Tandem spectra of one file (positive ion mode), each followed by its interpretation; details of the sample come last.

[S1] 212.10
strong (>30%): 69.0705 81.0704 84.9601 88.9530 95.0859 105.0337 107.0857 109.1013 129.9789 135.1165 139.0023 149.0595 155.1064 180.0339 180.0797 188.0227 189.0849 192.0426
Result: No confident match or formula. Observed at 2644 s.

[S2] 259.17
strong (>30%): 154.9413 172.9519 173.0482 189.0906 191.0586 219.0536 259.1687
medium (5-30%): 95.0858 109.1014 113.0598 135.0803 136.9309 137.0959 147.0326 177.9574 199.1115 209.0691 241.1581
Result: Low-mass fragments fit 137.0959 C9H13O+, 135.0803 C9H11O+, 113.0598 C6H9O2+, 109.1014 C8H13+, 95.0858 C7H11+. Observed at 2645 s.

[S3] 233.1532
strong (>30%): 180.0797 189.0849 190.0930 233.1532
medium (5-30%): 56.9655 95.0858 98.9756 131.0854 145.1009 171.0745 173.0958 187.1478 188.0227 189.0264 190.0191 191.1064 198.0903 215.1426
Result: Low-mass fragments fit 145.1009 C11H13+, 131.0854 C10H11+, 95.0858 C7H11+. Observed at 2645 s.

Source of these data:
Sample origin: Aspergillus wentii
MS platform: Q Exactive
Data set: FAC-MS A terreus
